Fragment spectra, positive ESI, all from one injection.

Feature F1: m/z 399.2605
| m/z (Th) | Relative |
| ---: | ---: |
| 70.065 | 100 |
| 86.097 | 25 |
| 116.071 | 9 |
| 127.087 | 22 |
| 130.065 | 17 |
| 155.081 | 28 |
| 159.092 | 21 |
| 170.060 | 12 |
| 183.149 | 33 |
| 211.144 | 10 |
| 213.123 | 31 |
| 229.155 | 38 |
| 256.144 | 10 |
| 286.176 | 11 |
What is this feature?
Likely formula C19H34N4O5 ([M+H]+, ion C19H35N4O5+). This scan alone may not settle the call. RT 2.8 min.
Annotated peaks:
- m/z 70.065 C4H8N+
- m/z 86.097 C5H12N+
- m/z 116.071 C5H10NO2+
- m/z 127.087 C6H11N2O+
- m/z 130.065 C9H8N+
- m/z 155.081 C7H11N2O2+
- m/z 159.092 C10H11N2+
- m/z 170.060 C11H8NO+
- m/z 183.149 C10H19N2O+
- m/z 211.144 C11H19N2O2+
- m/z 213.123 C10H17N2O3+
- m/z 229.155 C11H21N2O3+
- m/z 286.176 C13H24N3O4+

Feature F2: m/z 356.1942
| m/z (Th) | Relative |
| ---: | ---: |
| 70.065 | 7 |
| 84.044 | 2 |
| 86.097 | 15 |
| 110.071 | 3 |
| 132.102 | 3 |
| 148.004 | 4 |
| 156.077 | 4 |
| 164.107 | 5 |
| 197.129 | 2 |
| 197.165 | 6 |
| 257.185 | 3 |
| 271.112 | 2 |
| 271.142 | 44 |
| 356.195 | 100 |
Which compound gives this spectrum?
Best ion formula, uncertain: C18H27N3NaO3+. Another ion of the same compound would help confirm this. RT 2.9 min.
Annotated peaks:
- m/z 70.065 C4H8N+
- m/z 84.044 C4H6NO+
- m/z 86.097 C5H12N+
- m/z 110.071 C5H8N3+
- m/z 132.102 C6H14NO2+
- m/z 156.077 C6H10N3O2+
- m/z 164.107 C10H14NO+
- m/z 197.129 C10H17N2O2+
- m/z 197.165 C11H21N2O+
- m/z 257.185 C13H25N2O3+ (C5H2NNa lost)
- m/z 271.142 C14H20N2NaO2+ (C4H7NO lost)
- m/z 356.195 C18H27N3NaO3+ precursor

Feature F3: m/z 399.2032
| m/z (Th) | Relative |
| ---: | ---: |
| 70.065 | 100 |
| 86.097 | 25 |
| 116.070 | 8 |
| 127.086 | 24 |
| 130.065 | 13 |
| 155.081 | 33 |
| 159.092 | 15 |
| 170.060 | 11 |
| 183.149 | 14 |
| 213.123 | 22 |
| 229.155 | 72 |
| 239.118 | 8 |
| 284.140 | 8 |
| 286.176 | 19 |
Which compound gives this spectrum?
[M+H]+ of C21H26N4O4; a weak lead is NC(Cc1c[nH]c2ccccc12)C(=O)N1CCCC1C(=O)N1CCCC1C(=O)O or something close to it. This scan alone may not settle the call. RT 2.9 min.
Chance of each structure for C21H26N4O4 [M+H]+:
- NC(Cc1c[nH]c2ccccc12)C(=O)N1CCCC1C(=O)N1CCCC1C(=O)O 53%
- other 47%
Annotated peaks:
- m/z 70.065 C4H8N+
- m/z 86.097 C5H12N+
- m/z 116.070 C5H10NO2+
- m/z 127.086 C6H11N2O+
- m/z 130.065 C9H8N+
- m/z 155.081 C7H11N2O2+
- m/z 159.092 C10H11N2+
- m/z 170.060 C11H8NO+
- m/z 183.149 C10H19N2O+
- m/z 213.123 C10H17N2O3+
- m/z 229.155 C11H21N2O3+
- m/z 239.118 C15H15N2O+
- m/z 284.140 C16H18N3O2+

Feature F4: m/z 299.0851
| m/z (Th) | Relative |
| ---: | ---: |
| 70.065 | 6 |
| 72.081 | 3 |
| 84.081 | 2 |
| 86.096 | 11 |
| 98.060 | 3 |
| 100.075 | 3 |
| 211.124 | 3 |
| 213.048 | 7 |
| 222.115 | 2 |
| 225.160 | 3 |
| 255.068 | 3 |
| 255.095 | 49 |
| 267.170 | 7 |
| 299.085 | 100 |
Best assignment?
Best ion formula, uncertain: C16H15N2O2S+. This scan alone may not settle the call. RT 2.9 min.
Annotated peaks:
- m/z 70.065 C4H8N+
- m/z 98.060 C5H8NO+
- m/z 211.124 C14H15N2+ (C2O2S lost)
- m/z 213.048 C12H9N2S+ (C4H6O2 lost)
- m/z 255.095 C15H15N2S+ (CO2 lost)
- m/z 299.085 C16H15N2O2S+ precursor

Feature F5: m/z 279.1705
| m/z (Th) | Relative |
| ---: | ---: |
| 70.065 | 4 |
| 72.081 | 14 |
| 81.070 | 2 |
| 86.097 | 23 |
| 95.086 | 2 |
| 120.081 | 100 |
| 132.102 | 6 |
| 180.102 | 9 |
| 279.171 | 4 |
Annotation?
[M+H]+ of C15H22N2O3; a weak lead is H-Phe-Leu-OH, CC(C)CC(NC(=O)C(N)Cc1ccccc1)C(=O)O or something close to it. RT 3.0 min.
Annotated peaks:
- m/z 70.065 C4H8N+
- m/z 72.081 C4H10N+
- m/z 86.097 C5H12N+
- m/z 120.081 C8H10N+
- m/z 132.102 C6H14NO2+
- m/z 180.102 C10H14NO2+ (C5H9NO lost)
- m/z 279.171 C15H23N2O3+ precursor

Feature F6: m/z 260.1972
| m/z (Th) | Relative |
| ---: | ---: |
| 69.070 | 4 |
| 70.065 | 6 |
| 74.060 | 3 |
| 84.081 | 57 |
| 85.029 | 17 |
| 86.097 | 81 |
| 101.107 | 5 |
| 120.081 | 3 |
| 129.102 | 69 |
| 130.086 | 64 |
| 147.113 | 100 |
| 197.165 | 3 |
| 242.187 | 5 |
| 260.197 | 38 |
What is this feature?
Likely formula C12H25N3O3 ([M+H]+, ion C12H26N3O3+). RT 3.0 min.
Chance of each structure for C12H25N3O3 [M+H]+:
- isoleucyl-lysine, CCC(C)C(N)C(=O)NC(CCCCN)C(=O)O 20%
- leucyllysine, CC(C)CC(N)C(=O)NC(CCCCN)C(=O)O 12%
- other 68%
Annotated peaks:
- m/z 69.070 C5H9+
- m/z 70.065 C4H8N+
- m/z 84.081 C5H10N+
- m/z 85.029 C4H5O2+
- m/z 86.097 C5H12N+
- m/z 101.107 C5H13N2+
- m/z 129.102 C6H13N2O+
- m/z 130.086 C6H12NO2+
- m/z 147.113 C6H15N2O2+
- m/z 242.187 C12H24N3O2+ (H2O lost)
- m/z 260.197 C12H26N3O3+ precursor

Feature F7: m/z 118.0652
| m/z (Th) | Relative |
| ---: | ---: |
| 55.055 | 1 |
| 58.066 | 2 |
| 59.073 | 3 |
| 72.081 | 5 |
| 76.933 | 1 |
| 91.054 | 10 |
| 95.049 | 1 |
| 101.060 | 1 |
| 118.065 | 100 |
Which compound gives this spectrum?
Ion formula C8H8N+; adduct and structure open. This scan alone may not settle the call. RT 3.0 min.
Annotated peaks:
- m/z 91.054 C7H7+ (HCN lost)
- m/z 118.065 C8H8N+ precursor

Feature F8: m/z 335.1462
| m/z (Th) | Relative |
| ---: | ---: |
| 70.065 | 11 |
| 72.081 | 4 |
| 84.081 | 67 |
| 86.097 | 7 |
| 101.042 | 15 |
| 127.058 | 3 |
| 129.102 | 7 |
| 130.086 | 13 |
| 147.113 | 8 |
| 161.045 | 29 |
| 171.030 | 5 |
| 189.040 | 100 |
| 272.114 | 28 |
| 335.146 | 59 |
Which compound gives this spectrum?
[M+H]+ of C14H26N2O3S2, probably Lipoyllysine, NC(CCCCNC(=O)CCCCC1CCSS1)C(=O)O. RT 3.0 min.
Chance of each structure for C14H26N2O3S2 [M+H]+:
- Lipoyllysine, NC(CCCCNC(=O)CCCCC1CCSS1)C(=O)O 72%
- 6-amino-2-[5-(dithiolan-3-yl)pentanoylamino]hexanoic acid, NCCCCC(NC(=O)CCCCC1CCSS1)C(=O)O 4%
- other 24%
Annotated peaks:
- m/z 70.065 C4H8N+
- m/z 84.081 C5H10N+
- m/z 86.097 C5H12N+
- m/z 101.042 C5H9S+
- m/z 129.102 C6H13N2O+
- m/z 130.086 C6H12NO2+
- m/z 147.113 C6H15N2O2+
- m/z 161.045 C7H13S2+
- m/z 171.030 C8H11S2+
- m/z 189.040 C8H13OS2+
- m/z 272.114 C13H22NOS2+ (CH5NO2 lost)
- m/z 335.146 C14H27N2O3S2+ precursor

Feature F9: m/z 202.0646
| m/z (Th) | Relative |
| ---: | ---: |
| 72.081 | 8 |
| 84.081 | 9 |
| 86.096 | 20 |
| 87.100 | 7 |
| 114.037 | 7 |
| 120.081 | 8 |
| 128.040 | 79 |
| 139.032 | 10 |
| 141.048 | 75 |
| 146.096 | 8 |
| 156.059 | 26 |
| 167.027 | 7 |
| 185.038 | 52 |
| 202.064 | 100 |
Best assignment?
[M+H]+ of C7H11N3O2S; best candidate, uncertain: Ovothiol A, Cn1cnc(S)c1CC(N)C(=O)O. RT 3.2 min.
Chance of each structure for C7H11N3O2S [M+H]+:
- Ovothiol A, Cn1cnc(S)c1CC(N)C(=O)O 52%
- Cn1cnc(CC(N)C(=O)O)c1S 9%
- Cn1c(CC(N)C(=O)O)c[nH]c1=S 5%
- other 34%
Annotated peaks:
- m/z 72.081 C4H10N+
- m/z 84.081 C5H10N+
- m/z 86.096 C5H12N+
- m/z 114.037 C5H8NS+ (C2H4N2O2 lost)
- m/z 139.032 C6H7N2S+ (CH5NO2 lost)
- m/z 141.048 C6H9N2S+ (CH3NO2 lost)
- m/z 156.059 C6H10N3S+ (CH2O2 lost)
- m/z 167.027 C7H7N2OS+ (H2O + NH3 lost)
- m/z 185.038 C7H9N2O2S+ (NH3 lost)
- m/z 202.064 C7H12N3O2S+ precursor

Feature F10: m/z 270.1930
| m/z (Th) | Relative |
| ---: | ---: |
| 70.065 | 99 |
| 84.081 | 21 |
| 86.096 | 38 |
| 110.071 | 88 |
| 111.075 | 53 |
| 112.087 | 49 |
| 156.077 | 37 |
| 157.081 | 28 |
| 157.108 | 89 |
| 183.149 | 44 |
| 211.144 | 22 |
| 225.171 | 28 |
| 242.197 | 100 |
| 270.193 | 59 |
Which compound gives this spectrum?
[M+H-H2O]+ of C12H25N5O3; a weak lead is CCC(C)C(NC(=O)C(N)CCCN=C(N)N)C(=O)O or something close to it. Likely class: Carboxylic acids and derivatives. RT 3.2 min.
Annotated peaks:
- m/z 70.065 C4H8N+
- m/z 84.081 C5H10N+
- m/z 86.096 C5H12N+
- m/z 110.071 C5H8N3+
- m/z 112.087 C5H10N3+
- m/z 156.077 C6H10N3O2+
- m/z 157.108 C6H13N4O+
- m/z 183.149 C10H19N2O+ (C2H5N3O lost)
- m/z 211.144 C11H19N2O2+ (CH5N3 lost)
- m/z 225.171 C11H21N4O+ (CH3NO lost)
- m/z 242.197 C11H24N5O+ (CO lost)
- m/z 270.193 C12H24N5O2+ precursor

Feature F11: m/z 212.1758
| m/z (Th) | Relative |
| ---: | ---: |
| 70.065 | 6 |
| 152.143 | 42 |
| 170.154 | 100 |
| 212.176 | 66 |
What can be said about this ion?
Likely formula C11H21N3O ([M+H]+, ion C11H22N3O+). RT 3.3 min.
Annotated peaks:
- m/z 70.065 C4H8N+
- m/z 152.143 C10H18N+ (CH4N2O lost)
- m/z 170.154 C10H20NO+ (CH2N2 lost)
- m/z 212.176 C11H22N3O+ precursor

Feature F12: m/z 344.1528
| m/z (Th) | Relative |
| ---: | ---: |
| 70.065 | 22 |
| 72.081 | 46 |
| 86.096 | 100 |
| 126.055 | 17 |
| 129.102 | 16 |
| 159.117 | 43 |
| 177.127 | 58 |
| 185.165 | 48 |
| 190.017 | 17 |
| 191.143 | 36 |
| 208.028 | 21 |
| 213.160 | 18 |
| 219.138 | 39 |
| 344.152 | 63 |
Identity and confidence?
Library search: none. Formula: undetermined. Small ions: 159.117 C12H15+, 129.102 C6H13N2O+, 126.055 C6H8NO2+, 86.096 C5H12N+, 72.081 C4H10N+, 70.065 C4H8N+. RT 3.4 min.

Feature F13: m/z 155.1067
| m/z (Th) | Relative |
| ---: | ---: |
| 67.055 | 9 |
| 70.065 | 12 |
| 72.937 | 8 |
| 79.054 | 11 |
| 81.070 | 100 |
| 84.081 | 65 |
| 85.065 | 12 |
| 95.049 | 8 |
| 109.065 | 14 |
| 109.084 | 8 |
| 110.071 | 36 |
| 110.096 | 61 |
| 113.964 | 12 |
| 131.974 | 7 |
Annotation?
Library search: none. Formula: undetermined. Precursor loses C2H6O to 109.065. Small ions: 110.096 C7H12N+, 110.071 C5H8N3+, 109.065 C7H9O+, 95.049 C6H7O+, 85.065 C5H9O+, 84.081 C5H10N+, 81.070 C6H9+, 79.054 C6H7+, 67.055 C5H7+. RT 3.4 min.

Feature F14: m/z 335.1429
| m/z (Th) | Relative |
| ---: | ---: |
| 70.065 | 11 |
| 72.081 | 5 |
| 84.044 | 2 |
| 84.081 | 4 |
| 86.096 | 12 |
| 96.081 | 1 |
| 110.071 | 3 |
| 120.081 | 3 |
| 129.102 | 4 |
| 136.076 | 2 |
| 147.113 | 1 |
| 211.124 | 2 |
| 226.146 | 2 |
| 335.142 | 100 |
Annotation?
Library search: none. Formula candidates: C17H23N2O3S+ (score 0.28, explains 91%). Small ions: 147.113 C6H15N2O2+, 136.076 C8H10NO+, 129.102 C6H13N2O+, 120.081 C8H10N+, 110.071 C5H8N3+, 96.081 C6H10N+, 86.096 C5H12N+, 84.081 C5H10N+, 84.044 C4H6NO+, 72.081 C4H10N+, 70.065 C4H8N+. RT 3.4 min.

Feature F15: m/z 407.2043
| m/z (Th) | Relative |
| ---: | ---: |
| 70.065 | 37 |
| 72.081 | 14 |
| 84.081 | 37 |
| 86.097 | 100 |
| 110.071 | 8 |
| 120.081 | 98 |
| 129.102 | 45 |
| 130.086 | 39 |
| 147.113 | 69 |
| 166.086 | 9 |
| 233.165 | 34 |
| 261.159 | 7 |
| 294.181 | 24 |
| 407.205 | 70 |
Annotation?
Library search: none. Formula candidates: C18H27N6O5+ (score 0.09, explains 97%). Small ions: 147.113 C6H15N2O2+, 130.086 C6H12NO2+, 129.102 C6H13N2O+, 120.081 C8H10N+, 110.071 C5H8N3+, 86.097 C5H12N+, 84.081 C5H10N+, 72.081 C4H10N+, 70.065 C4H8N+. RT 3.4 min.

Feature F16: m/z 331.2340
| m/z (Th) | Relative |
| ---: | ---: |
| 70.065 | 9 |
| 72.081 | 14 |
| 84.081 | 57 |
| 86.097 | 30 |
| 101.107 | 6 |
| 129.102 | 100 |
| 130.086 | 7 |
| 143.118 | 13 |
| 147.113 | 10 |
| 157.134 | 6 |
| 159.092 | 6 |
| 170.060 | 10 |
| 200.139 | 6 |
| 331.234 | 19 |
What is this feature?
[M+H]+ of C15H30N4O4; a weak lead is Lys-Ala-Leu, CC(C)CC(NC(=O)C(C)NC(=O)C(N)CCCCN)C(=O)O or something close to it. Likely class: Polypeptides. RT 3.5 min.
Chance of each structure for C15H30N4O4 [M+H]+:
- Lys-Ala-Ile, CCC(C)C(NC(=O)C(C)NC(=O)C(N)CCCCN)C(=O)O 30%
- Lys-Ala-Leu, CC(C)CC(NC(=O)C(C)NC(=O)C(N)CCCCN)C(=O)O 12%
- Lys-Ile-Ala, CCC(C)C(NC(=O)C(N)CCCCN)C(=O)NC(C)C(=O)O 5%
- other 53%
Annotated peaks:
- m/z 70.065 C4H8N+
- m/z 72.081 C4H10N+
- m/z 84.081 C5H10N+
- m/z 86.097 C5H12N+
- m/z 101.107 C5H13N2+
- m/z 129.102 C6H13N2O+
- m/z 130.086 C6H12NO2+
- m/z 143.118 C7H15N2O+
- m/z 147.113 C6H15N2O2+
- m/z 157.134 C8H17N2O+
- m/z 159.092 C10H11N2+
- m/z 170.060 C11H8NO+
- m/z 200.139 C9H18N3O2+
- m/z 331.234 C15H31N4O4+ precursor

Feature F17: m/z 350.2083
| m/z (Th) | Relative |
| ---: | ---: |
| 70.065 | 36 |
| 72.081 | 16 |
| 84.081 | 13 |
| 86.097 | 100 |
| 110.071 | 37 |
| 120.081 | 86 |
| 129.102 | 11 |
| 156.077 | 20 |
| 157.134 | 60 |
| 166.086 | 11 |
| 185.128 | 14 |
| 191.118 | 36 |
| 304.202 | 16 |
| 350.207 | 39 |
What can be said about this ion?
[M+H]+ of C18H27N3O4; a weak lead is Ala-Phe-Ile, CCC(C)C(NC(=O)C(Cc1ccccc1)NC(=O)C(C)N)C(=O)O or something close to it. RT 3.5 min.
Chance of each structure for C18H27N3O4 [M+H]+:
- Ala-Phe-Leu, CC(C)CC(NC(=O)C(Cc1ccccc1)NC(=O)C(C)N)C(=O)O 16%
- Ala-Phe-Ile, CCC(C)C(NC(=O)C(Cc1ccccc1)NC(=O)C(C)N)C(=O)O 12%
- other 72%
Annotated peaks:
- m/z 70.065 C4H8N+
- m/z 72.081 C4H10N+
- m/z 84.081 C5H10N+
- m/z 86.097 C5H12N+
- m/z 110.071 C5H8N3+
- m/z 120.081 C8H10N+
- m/z 129.102 C6H13N2O+
- m/z 156.077 C6H10N3O2+
- m/z 157.134 C8H17N2O+
- m/z 166.086 C9H12NO2+
- m/z 185.128 C9H17N2O2+
- m/z 191.118 C11H15N2O+
- m/z 304.202 C17H26N3O2+ (CH2O2 lost)
- m/z 350.207 C18H28N3O4+ precursor

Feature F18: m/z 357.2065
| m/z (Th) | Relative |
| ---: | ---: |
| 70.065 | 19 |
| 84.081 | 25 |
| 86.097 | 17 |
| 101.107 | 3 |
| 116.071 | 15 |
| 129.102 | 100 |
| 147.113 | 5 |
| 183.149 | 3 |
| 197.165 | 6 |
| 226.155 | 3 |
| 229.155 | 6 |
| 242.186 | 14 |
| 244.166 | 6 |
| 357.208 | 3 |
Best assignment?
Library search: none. Formula: undetermined. Small ions: 129.102 C6H13N2O+, 116.071 C5H10NO2+, 86.097 C5H12N+, 84.081 C5H10N+, 70.065 C4H8N+. RT 3.5 min.

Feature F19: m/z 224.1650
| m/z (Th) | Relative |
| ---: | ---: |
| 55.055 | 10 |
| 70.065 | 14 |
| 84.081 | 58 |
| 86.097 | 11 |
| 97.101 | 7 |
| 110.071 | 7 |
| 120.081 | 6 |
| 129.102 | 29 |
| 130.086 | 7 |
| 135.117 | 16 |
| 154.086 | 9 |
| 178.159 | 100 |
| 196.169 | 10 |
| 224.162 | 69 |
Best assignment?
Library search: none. Formula candidates: C13H22NO2+ (score 0.88, explains 82%). The first would be C13H21NO2 as [M+H]+. Under C13H22NO2+: main product ions: 196.169 C12H22NO+, 178.159 C12H20N+, 154.086 C8H12NO2+, 135.117 C10H15+, 130.086 C6H12NO2+, 120.081 C8H10N+, 97.101 C7H13+, 86.097 C5H12N+, 84.081 C5H10N+, 70.065 C4H8N+, 55.055 C4H7+. Precursor loses CO to 196.169, CH2O2 to 178.159. RT 3.5 min.

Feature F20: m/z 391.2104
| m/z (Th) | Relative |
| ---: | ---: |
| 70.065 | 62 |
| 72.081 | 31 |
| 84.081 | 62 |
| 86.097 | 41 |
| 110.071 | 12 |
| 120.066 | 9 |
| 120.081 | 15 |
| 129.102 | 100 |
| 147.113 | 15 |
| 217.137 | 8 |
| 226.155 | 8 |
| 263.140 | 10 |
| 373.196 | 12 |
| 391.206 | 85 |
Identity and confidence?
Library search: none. Formula: undetermined. Small ions: 147.113 C6H15N2O2+, 129.102 C6H13N2O+, 120.081 C8H10N+, 120.066 C4H10NO3+, 110.071 C5H8N3+, 86.097 C5H12N+, 84.081 C5H10N+, 72.081 C4H10N+, 70.065 C4H8N+. RT 3.6 min.

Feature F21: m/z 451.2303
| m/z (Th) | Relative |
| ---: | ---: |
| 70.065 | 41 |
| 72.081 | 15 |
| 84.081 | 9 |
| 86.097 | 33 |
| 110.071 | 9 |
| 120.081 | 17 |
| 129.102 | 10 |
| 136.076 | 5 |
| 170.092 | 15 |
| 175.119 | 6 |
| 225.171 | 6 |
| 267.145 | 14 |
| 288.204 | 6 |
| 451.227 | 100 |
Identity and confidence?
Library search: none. Formula candidates: C20H31N6O6+ (score 0.29, explains 94%). Small ions: 170.092 C7H12N3O2+, 136.076 C8H10NO+, 129.102 C6H13N2O+, 120.081 C8H10N+, 110.071 C5H8N3+, 86.097 C5H12N+, 84.081 C5H10N+, 72.081 C4H10N+, 70.065 C4H8N+. RT 3.6 min.

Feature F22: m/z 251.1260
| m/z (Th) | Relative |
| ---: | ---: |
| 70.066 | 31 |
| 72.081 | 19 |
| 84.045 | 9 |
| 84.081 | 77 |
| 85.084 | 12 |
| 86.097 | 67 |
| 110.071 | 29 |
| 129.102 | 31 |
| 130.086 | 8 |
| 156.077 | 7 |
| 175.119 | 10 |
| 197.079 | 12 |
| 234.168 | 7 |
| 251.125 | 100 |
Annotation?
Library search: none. Formula: undetermined. Small ions: 130.086 C6H12NO2+, 129.102 C6H13N2O+, 110.071 C5H8N3+, 86.097 C5H12N+, 84.081 C5H10N+, 84.045 C4H6NO+, 72.081 C4H10N+, 70.066 C4H8N+. RT 3.6 min.

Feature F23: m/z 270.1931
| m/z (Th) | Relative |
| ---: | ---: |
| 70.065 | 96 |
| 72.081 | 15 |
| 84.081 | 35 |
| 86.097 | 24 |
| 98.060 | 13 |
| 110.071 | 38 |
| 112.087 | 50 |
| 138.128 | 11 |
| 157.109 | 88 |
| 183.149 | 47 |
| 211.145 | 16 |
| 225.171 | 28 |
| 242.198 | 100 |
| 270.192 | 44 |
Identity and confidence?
[M+H-H2O]+ of C12H25N5O3; a weak lead is CCC(C)C(NC(=O)C(N)CCCN=C(N)N)C(=O)O or something close to it. Likely class: Carboxylic acids and derivatives. RT 3.6 min.
Annotated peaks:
- m/z 70.065 C4H8N+
- m/z 72.081 C4H10N+
- m/z 84.081 C5H10N+
- m/z 86.097 C5H12N+
- m/z 98.060 C5H8NO+
- m/z 110.071 C5H8N3+
- m/z 112.087 C5H10N3+
- m/z 138.128 C9H16N+
- m/z 157.109 C6H13N4O+
- m/z 183.149 C10H19N2O+ (C2H5N3O lost)
- m/z 211.145 C11H19N2O2+ (CH5N3 lost)
- m/z 225.171 C11H21N4O+ (CH3NO lost)
- m/z 242.198 C11H24N5O+ (CO lost)
- m/z 270.192 C12H24N5O2+ precursor

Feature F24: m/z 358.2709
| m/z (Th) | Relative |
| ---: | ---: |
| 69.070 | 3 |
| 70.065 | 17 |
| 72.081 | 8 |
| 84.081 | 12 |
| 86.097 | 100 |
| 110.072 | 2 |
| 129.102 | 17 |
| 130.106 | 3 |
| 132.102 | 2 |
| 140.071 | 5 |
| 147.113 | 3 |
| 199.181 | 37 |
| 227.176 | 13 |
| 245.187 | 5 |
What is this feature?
Likely formula C18H35N3O4 ([M+H]+, ion C18H36N3O4+). RT 3.6 min.
Chance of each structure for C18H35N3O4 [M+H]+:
- Leu-leu-leu, CC(C)CC(N)C(=O)NC(CC(C)C)C(=O)NC(CC(C)C)C(=O)O 15%
- Ile-Ile-Ile, CCC(C)C(N)C(=O)NC(C(=O)NC(C(=O)O)C(C)CC)C(C)CC 4%
- other 81%
Annotated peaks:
- m/z 70.065 C4H8N+
- m/z 72.081 C4H10N+
- m/z 84.081 C5H10N+
- m/z 86.097 C5H12N+
- m/z 129.102 C6H13N2O+
- m/z 140.071 C7H10NO2+
- m/z 199.181 C11H23N2O+
- m/z 227.176 C12H23N2O2+

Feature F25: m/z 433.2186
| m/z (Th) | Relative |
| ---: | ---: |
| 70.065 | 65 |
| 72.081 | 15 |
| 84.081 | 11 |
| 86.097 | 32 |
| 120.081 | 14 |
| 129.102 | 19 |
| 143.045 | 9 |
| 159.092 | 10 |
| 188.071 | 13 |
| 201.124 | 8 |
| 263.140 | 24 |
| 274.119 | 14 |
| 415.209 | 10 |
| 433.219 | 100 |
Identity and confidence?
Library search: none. Formula candidates: C20H29N6O5+ (score 0.13, explains 96%). Precursor loses H2O to 415.209. Small ions: 159.092 C10H11N2+, 143.045 C5H7N2O3+, 129.102 C6H13N2O+, 120.081 C8H10N+, 86.097 C5H12N+, 84.081 C5H10N+, 72.081 C4H10N+, 70.065 C4H8N+. RT 3.6 min.

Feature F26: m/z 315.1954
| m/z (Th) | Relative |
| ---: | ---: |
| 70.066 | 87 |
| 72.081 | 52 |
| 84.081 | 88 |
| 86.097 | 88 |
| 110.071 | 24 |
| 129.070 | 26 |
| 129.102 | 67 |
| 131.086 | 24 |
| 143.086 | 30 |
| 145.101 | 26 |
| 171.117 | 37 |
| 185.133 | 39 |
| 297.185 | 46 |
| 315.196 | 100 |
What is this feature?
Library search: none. Formula: undetermined. Precursor loses H2O to 297.185. Small ions: 171.117 C13H15+, 145.101 C11H13+, 143.086 C11H11+, 131.086 C10H11+, 129.102 C6H13N2O+, 129.070 C10H9+, 110.071 C5H8N3+, 86.097 C5H12N+, 84.081 C5H10N+, 72.081 C4H10N+, 70.066 C4H8N+. RT 3.6 min.

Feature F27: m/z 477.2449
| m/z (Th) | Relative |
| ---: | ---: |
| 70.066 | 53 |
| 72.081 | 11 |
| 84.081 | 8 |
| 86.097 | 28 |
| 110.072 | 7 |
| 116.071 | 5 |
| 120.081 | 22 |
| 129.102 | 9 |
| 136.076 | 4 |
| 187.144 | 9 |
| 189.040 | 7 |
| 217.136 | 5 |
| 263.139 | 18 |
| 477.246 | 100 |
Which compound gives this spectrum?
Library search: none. Formula candidates: C22H33N6O6+ (score 0.14, explains 93%). Small ions: 136.076 C8H10NO+, 129.102 C6H13N2O+, 120.081 C8H10N+, 116.071 C5H10NO2+, 110.072 C5H8N3+, 86.097 C5H12N+, 84.081 C5H10N+, 72.081 C4H10N+, 70.066 C4H8N+. RT 3.7 min.

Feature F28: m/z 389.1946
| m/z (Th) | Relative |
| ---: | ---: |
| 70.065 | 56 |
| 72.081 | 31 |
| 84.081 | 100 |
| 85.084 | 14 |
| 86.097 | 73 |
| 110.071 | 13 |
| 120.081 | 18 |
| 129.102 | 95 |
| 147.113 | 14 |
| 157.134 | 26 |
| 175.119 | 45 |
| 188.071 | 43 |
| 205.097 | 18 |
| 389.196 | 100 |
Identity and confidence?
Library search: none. Formula: undetermined. Small ions: 157.134 C8H17N2O+, 147.113 C6H15N2O2+, 129.102 C6H13N2O+, 120.081 C8H10N+, 110.071 C5H8N3+, 86.097 C5H12N+, 84.081 C5H10N+, 72.081 C4H10N+, 70.065 C4H8N+. RT 3.7 min.

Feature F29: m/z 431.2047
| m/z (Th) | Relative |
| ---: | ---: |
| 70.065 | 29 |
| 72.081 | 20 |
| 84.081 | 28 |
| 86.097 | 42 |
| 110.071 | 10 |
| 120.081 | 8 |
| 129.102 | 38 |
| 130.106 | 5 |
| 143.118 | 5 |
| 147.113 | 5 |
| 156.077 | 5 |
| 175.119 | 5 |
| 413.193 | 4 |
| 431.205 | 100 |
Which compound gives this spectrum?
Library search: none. Formula: undetermined. Precursor loses H2O to 413.193. Small ions: 147.113 C6H15N2O2+, 143.118 C7H15N2O+, 129.102 C6H13N2O+, 120.081 C8H10N+, 110.071 C5H8N3+, 86.097 C5H12N+, 84.081 C5H10N+, 72.081 C4H10N+, 70.065 C4H8N+. RT 3.7 min.

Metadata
Source given for the study: environmental samples
Mass spectrometer: Q Exactive
Preparation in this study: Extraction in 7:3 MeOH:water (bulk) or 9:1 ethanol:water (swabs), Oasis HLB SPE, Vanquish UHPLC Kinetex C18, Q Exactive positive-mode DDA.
Study design: Environmental samples from many habitats (soil, sediment, water, plants, animals) contributed to the Earth Microbiome Project were profiled by untargeted LC-MS/MS. The design is a cross-habitat survey without a single intervention; blanks and QC mixes are included.
Sample: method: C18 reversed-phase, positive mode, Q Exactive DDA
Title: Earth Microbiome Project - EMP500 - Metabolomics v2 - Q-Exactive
